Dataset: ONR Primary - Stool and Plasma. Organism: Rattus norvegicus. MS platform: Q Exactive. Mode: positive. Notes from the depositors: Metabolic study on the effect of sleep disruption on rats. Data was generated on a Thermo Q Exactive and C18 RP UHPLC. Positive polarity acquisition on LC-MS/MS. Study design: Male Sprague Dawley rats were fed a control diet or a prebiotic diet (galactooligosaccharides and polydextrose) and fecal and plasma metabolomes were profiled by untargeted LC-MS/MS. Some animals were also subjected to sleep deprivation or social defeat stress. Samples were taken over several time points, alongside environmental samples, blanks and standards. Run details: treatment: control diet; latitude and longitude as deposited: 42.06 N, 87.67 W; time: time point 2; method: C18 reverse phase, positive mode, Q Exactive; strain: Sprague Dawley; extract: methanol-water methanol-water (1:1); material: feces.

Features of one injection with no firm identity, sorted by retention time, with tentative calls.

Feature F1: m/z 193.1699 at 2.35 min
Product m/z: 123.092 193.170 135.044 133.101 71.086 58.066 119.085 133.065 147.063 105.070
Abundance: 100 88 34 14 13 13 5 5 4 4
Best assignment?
Tentative composition C12H21N2+. Estimated probability 0.88.
Peaks: 193.170 C12H21N2+ precursor | 133.101 C10H13+ loss of C2H8N2 | 123.092 C7H11N2+ loss of C5H10 | 119.085 C9H11+ loss of C3H10N2 | 105.070 C8H9+ loss of C4H12N2 | 71.086 C5H11+ | 58.066 C3H8N+

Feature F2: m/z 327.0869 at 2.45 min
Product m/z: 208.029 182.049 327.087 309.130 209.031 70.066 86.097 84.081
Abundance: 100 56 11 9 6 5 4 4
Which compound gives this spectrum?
Tentatively CSc1nc(NC(=O)NC(C(=O)O)C(C)O)c2[nH]cnc2n1 (C11H14N6O4S, [M+H]+). Estimated probability 0.56.
Peaks: 327.087 C11H15N6O4S+ precursor | 208.029 C7H6N5OS+ | 182.049 C6H8N5S+ | 86.097 C5H12N+ | 84.081 C5H10N+ | 70.066 C4H8N+
Structure candidates for C11H14N6O4S [M+H]+, most likely first: CSc1nc(NC(=O)NC(C(=O)O)C(C)O)c2[nH]cnc2n1 0.56 | something else 0.44

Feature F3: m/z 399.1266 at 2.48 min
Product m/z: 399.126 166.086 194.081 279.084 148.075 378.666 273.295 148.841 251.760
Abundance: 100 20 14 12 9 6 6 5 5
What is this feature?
[M+Na]+ of C17H20N4O6, probably Riboflavin, Cc1cc2nc3c(=O)[nH]c(=O)nc-3n(CC(O)C(O)C(O)CO)c2cc1C. Estimated probability 0.81.
Peaks: 399.126 C17H20N4NaO6+ precursor | 279.084 C12H16NaO6+ | 194.081 C10H12NO3+ | 166.086 C9H12NO2+ | 148.075 C9H10NO+
Structure candidates for C17H20N4O6 [M+Na]+, most likely first: Riboflavin, Cc1cc2nc3c(=O)[nH]c(=O)nc-3n(CC(O)C(O)C(O)CO)c2cc1C 0.81 | something else 0.19

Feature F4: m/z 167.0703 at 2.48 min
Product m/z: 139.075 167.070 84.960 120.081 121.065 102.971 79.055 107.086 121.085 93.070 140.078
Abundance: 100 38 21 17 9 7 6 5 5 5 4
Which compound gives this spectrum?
Neutral losses: CO to 139.075. Formula candidates: C9H11O3+ (45% of fragment height). The first would be C9H10O3 as [M+H]+. Under C9H11O3+: assigned ions: 139.075 C8H11O2+, 121.065 C8H9O+, 93.070 C7H9+, 79.055 C6H7+.

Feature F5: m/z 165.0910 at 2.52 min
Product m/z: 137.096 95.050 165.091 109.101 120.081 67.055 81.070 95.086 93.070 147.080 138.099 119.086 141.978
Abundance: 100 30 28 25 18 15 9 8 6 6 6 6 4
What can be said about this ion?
Neutral losses: CO to 137.096. Formula candidates: C10H13O2+ (71% of fragment height). Under C10H13O2+: assigned ions: 147.080 C10H11O+, 137.096 C9H13O+, 119.086 C9H11+, 109.101 C8H13+, 95.086 C7H11+, 95.050 C6H7O+, 93.070 C7H9+, 81.070 C6H9+, 67.055 C5H7+.

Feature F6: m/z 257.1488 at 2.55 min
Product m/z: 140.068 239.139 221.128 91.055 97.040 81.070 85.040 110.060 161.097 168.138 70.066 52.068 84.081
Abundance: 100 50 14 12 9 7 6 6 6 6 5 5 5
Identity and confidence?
Neutral losses: H2O to 239.139, 2 H2O to 221.128. Fragments with one fitting formula: 110.060 C6H8NO+, 91.055 C7H7+, 84.081 C5H10N+, 81.070 C6H9+.

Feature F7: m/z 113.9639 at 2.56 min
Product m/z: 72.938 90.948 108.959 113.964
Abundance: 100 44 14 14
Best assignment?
Reads as iron adduct ion (FeC2H4NO+). Estimated probability 0.97.

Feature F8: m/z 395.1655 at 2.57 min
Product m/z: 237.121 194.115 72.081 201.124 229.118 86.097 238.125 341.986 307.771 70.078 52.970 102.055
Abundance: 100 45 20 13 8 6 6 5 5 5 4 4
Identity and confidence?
Fragments with one fitting formula: 86.097 C5H12N+. Formula candidates: C15H27N2O10+ (69% of fragment height).

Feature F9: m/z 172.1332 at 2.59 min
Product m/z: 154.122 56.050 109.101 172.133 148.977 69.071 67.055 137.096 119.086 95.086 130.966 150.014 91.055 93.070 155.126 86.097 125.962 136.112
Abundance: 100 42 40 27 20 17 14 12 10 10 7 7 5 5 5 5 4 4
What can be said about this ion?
Ion C9H18NO2+, likely [M+H]+ of C9H17NO2; structure open. Estimated probability 0.74.
Peaks: 172.133 C9H18NO2+ precursor | 154.122 C9H16NO+ loss of H2O | 137.096 C9H13O+ loss of H2O + NH3 | 136.112 C9H14N+ loss of 2 H2O | 119.086 C9H11+ loss of 2 H2O + NH3 | 109.101 C8H13+ loss of CH5NO2 | 95.086 C7H11+ loss of C2H7NO2 | 93.070 C7H9+ loss of C2H9NO2 | 91.055 C7H7+ loss of C2H11NO2 | 86.097 C5H12N+ loss of C4H6O2 | 69.071 C5H9+ | 67.055 C5H7+ | 56.050 C3H6N+

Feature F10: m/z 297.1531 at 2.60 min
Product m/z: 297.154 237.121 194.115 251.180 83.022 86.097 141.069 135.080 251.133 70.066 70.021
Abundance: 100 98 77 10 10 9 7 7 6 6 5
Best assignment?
Fragments with one fitting formula: 135.080 C9H11O+, 86.097 C5H12N+. Formula candidates: C11H22N4NaO4+ (68% of fragment height).

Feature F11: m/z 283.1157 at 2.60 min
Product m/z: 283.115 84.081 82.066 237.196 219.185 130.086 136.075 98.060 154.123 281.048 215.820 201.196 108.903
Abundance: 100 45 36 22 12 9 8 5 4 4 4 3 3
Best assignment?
Fragments with one fitting formula: 136.075 C8H10NO+, 130.086 C6H12NO2+, 98.060 C5H8NO+, 84.081 C5H10N+, 82.066 C5H8N+.

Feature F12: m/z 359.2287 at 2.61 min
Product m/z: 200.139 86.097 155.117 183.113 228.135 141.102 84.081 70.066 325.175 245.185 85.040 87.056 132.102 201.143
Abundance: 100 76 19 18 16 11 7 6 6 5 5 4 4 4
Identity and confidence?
Tentatively Asn-Leu-Ile, CCC(C)C(NC(=O)C(CC(C)C)NC(=O)C(N)CC(N)=O)C(=O)O or a related isomer (C16H30N4O5, [M+H]+). Estimated probability 0.52.
Peaks: 245.185 C12H25N2O3+ | 228.135 C10H18N3O3+ | 200.139 C9H18N3O2+ | 183.113 C9H15N2O2+ | 155.117 C8H15N2O+ | 141.102 C7H13N2O+ | 132.102 C6H14NO2+ | 87.056 C3H7N2O+ | 86.097 C5H12N+ | 85.040 C3H5N2O+ | 84.081 C5H10N+ | 70.066 C4H8N+

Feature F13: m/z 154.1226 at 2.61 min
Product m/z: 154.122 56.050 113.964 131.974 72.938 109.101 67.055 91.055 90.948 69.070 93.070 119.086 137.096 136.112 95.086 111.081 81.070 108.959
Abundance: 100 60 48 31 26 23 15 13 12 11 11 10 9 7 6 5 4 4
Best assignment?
[M+H-H2O]+ of C9H17NO2, probably gabapentin, NCC1(CC(=O)O)CCCCC1. Estimated probability 0.80.
Peaks: 154.122 C9H16NO+ precursor | 137.096 C9H13O+ loss of NH3 | 136.112 C9H14N+ loss of H2O | 119.086 C9H11+ loss of H2O + NH3 | 111.081 C7H11O+ loss of C2H5N | 109.101 C8H13+ loss of CH3NO | 95.086 C7H11+ loss of C2H5NO | 93.070 C7H9+ loss of C2H7NO | 91.055 C7H7+ loss of C2H9NO | 81.070 C6H9+ loss of C3H7NO | 69.070 C5H9+ loss of C4H7NO | 67.055 C5H7+ loss of C4H9NO | 56.050 C3H6N+ loss of C6H10O
Structure candidates for C9H17NO2 [M+H-H2O]+, most likely first: gabapentin, NCC1(CC(=O)O)CCCCC1 0.80 | something else 0.20

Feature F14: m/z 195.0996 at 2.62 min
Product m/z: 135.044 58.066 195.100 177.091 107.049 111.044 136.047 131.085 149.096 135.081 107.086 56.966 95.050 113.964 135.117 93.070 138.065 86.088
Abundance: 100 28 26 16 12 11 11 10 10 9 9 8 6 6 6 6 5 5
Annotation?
Ion C11H15O3+, likely [M+H]+ of C11H14O3; structure open. Estimated probability 0.74.
Peaks: 195.100 C11H15O3+ precursor | 177.091 C11H13O2+ loss of H2O | 149.096 C10H13O+ loss of CH2O2 | 135.081 C9H11O+ loss of C2H4O2 | 135.044 C8H7O2+ loss of C3H8O | 131.085 C10H11+ loss of CH2O2 + H2O | 111.044 C6H7O2+ loss of C5H8O | 107.086 C8H11+ loss of C3H4O3 | 107.049 C7H7O+ loss of C4H8O2 | 95.050 C6H7O+ | 93.070 C7H9+

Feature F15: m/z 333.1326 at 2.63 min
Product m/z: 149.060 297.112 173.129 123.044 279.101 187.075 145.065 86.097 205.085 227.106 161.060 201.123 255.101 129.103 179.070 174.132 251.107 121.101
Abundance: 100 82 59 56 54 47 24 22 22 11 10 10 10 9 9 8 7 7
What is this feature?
Neutral losses: 2 H2O to 297.112, 3 H2O to 279.101, C6H10O4 to 187.075. Fragments with one fitting formula: 173.129 C8H17N2O2+, 129.103 C6H13N2O+, 123.044 C7H7O2+, 121.101 C9H13+, 86.097 C5H12N+.

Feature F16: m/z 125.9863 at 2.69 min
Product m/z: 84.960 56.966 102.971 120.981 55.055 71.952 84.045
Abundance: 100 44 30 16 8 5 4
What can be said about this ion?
Reads as calcium adduct ion (CaC3H4NO2+). Estimated probability 0.65.

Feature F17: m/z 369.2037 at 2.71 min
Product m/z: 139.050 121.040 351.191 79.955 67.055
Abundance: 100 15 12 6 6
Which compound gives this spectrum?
Fragments with one fitting formula: 139.050 C6H7N2O2+. Formula candidates: C19H25N6O2+ (62% of fragment height).

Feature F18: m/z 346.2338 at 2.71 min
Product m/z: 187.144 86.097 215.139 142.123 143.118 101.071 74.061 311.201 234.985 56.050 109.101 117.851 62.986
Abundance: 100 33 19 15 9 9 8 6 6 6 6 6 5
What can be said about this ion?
Tentatively Thr-Ile-Leu, CCC(C)C(NC(=O)C(N)C(C)O)C(=O)NC(CC(C)C)C(=O)O or a related isomer (C16H31N3O5, [M+H]+). Likely class: Polypeptides. Estimated probability 0.51.
Peaks: 215.139 C10H19N2O3+ | 187.144 C9H19N2O2+ | 143.118 C7H15N2O+ | 142.123 C8H16NO+ | 109.101 C8H13+ | 101.071 C4H9N2O+ | 86.097 C5H12N+ | 74.061 C3H8NO+ | 56.050 C3H6N+
Structure candidates for C16H31N3O5 [M+H]+, most likely first: Thr-Ile-Leu, CCC(C)C(NC(=O)C(N)C(C)O)C(=O)NC(CC(C)C)C(=O)O 0.09 | Thr-Ile-Ile, CCC(C)C(NC(=O)C(NC(=O)C(N)C(C)O)C(C)CC)C(=O)O 0.05 | Thr-Leu-Leu, CC(C)CC(NC(=O)C(CC(C)C)NC(=O)C(N)C(C)O)C(=O)O 0.05 | Thr-Leu-Ile, CCC(C)C(NC(=O)C(CC(C)C)NC(=O)C(N)C(C)O)C(=O)O 0.04 | something else 0.77

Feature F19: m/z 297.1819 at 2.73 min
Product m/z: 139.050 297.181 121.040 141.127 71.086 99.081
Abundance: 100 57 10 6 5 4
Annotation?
Fragments with one fitting formula: 141.127 C9H17O+, 139.050 C6H7N2O2+.

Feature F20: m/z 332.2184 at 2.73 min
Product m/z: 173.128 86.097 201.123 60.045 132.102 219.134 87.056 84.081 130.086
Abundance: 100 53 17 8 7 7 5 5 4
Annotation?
Tentatively Ser-Ile-Leu, CCC(C)C(NC(=O)C(N)CO)C(=O)NC(CC(C)C)C(=O)O or a related isomer (C15H29N3O5, [M+H]+). Estimated probability 0.51.
Peaks: 219.134 C9H19N2O4+ | 201.123 C9H17N2O3+ | 173.128 C8H17N2O2+ | 132.102 C6H14NO2+ | 130.086 C6H12NO2+ | 87.056 C3H7N2O+ | 86.097 C5H12N+ | 84.081 C5H10N+ | 60.045 C2H6NO+
Structure candidates for C15H29N3O5 [M+H]+, most likely first: Ser-Ile-Ile, CCC(C)C(NC(=O)C(NC(=O)C(N)CO)C(C)CC)C(=O)O 0.16 | Ser-Ile-Leu, CCC(C)C(NC(=O)C(N)CO)C(=O)NC(CC(C)C)C(=O)O 0.10 | Ser-Leu-Leu, CC(C)CC(NC(=O)C(CC(C)C)NC(=O)C(N)CO)C(=O)O 0.04 | Ser-Leu-Ile, CCC(C)C(NC(=O)C(CC(C)C)NC(=O)C(N)CO)C(=O)O 0.04 | something else 0.66

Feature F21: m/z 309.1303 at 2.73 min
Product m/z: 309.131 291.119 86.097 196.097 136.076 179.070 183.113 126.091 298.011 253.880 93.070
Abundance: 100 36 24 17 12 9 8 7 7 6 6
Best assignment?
Neutral losses: H2O to 291.119. Fragments with one fitting formula: 136.076 C8H10NO+, 126.091 C7H12NO+, 93.070 C7H9+, 86.097 C5H12N+.

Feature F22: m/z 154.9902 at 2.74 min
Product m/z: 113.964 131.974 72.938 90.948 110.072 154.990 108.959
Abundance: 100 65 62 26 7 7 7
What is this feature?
Reads as inorganic or metal-containing ion. Estimated probability 0.80.

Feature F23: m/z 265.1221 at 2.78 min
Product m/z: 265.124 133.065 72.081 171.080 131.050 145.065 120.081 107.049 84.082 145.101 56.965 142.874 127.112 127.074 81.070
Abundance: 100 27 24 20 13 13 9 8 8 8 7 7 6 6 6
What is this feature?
The ion at 133.065 would be the monomer if this is a proton-bound dimer. Fragments with one fitting formula: 145.101 C11H13+, 127.112 C8H15O+, 120.081 C8H10N+, 107.049 C7H7O+, 81.070 C6H9+, 72.081 C4H10N+.

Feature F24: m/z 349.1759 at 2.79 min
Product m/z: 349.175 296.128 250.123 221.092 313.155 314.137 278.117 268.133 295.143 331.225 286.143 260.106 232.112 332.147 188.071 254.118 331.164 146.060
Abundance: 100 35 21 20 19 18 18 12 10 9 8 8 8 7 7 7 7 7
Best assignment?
Neutral losses: 2 H2O to 313.155. Formula candidates: C18H25N2O5+ (68% of fragment height). The first would be C18H24N2O5 as [M+H]+. Under C18H25N2O5+: main product ions: 313.155 C18H21N2O3+, 296.128 C18H18NO3+, 278.117 C18H16NO2+, 268.133 C17H18NO2+, 254.118 C16H16NO2+, 250.123 C17H16NO+, 232.112 C17H14N+, 221.092 C11H13N2O3+, 188.071 C11H10NO2+, 146.060 C9H8NO+.

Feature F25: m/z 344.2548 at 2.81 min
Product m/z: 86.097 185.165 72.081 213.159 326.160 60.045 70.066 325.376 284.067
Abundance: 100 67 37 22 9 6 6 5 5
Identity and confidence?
Tentatively Val-Leu-Ile, CCC(C)C(NC(=O)C(CC(C)C)NC(=O)C(N)C(C)C)C(=O)O or a related isomer (C17H33N3O4, [M+H]+). Estimated probability 0.51.
Peaks: 213.159 C11H21N2O2+ | 185.165 C10H21N2O+ | 86.097 C5H12N+ | 72.081 C4H10N+ | 70.066 C4H8N+ | 60.045 C2H6NO+
Structure candidates for C17H33N3O4 [M+H]+, most likely first: Val-Ile-Ile, CCC(C)C(NC(=O)C(NC(=O)C(N)C(C)C)C(C)CC)C(=O)O 0.06 | Val-Ile-Leu, CCC(C)C(NC(=O)C(N)C(C)C)C(=O)NC(CC(C)C)C(=O)O 0.04 | Val-Leu-Ile, CCC(C)C(NC(=O)C(CC(C)C)NC(=O)C(N)C(C)C)C(=O)O 0.03 | something else 0.87
